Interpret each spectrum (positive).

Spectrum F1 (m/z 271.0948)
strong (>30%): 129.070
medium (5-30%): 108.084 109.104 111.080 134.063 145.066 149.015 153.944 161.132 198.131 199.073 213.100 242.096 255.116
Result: Ion C14H16NaO4+, likely [M+Na]+ of C14H16O4; structure open. A better scan would help confirm this. Estimated probability 0.88. Eluted at 4.8 min.
Annotated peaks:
  199.073 C11H12NaO2+ (loss of C3H4O2)
  129.070 C10H9+
  111.080 C7H11O+
Structure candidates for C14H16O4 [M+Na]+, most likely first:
  [(E)-2-acetyloxy-4-phenylbut-3-enyl] acetate, CC(=O)OCC(C=Cc1ccccc1)OC(C)=O, p=0.10
  (1-acetyloxy-1-phenylbut-3-en-2-yl) acetate, C=CC(OC(C)=O)C(OC(C)=O)c1ccccc1, p=0.03
  other, p=0.87

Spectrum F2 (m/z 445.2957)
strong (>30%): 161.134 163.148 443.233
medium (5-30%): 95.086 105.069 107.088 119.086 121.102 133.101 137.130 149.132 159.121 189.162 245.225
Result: Ion formula probably C27H41O5+. A better scan would help confirm this. Eluted at 5.3 min.

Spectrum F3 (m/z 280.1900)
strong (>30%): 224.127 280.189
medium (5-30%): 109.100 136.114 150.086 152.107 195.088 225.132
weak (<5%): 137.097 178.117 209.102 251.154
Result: Ion C16H26NO3+, likely [M+H]+ of C16H25NO3; structure open. A better scan would help confirm this. Estimated probability 0.91. Eluted at 6.0 min.
Annotated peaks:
  280.189 C16H26NO3+ precursor
  224.127 C12H18NO3+ (loss of C4H8)
  152.107 C9H14NO+
  137.097 C9H13O+
Structure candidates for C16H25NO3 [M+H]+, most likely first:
  Axomadol, COc1cccc(C2(O)CC(O)CCC2CN(C)C)c1, p=0.38
  other, p=0.62

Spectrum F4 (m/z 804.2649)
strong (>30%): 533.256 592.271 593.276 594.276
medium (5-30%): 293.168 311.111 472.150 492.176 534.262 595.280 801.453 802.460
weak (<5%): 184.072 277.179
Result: Likely siloxane background ion. A better scan would help confirm this. Estimated probability 0.93. Eluted at 9.1 min.

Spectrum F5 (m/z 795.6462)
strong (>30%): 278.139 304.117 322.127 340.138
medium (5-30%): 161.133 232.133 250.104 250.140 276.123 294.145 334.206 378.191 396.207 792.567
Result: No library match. Formula: undetermined. Eluted at 9.9 min.

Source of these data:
Species: Atta texana
Acquired on: maXis
Run details: method: C18 reversed phase LC, maXis Q-TOF, ESI positive; setting: fungus garden layer C; extract: dichloromethane-methanol (2:1); material: fungus garden
Study: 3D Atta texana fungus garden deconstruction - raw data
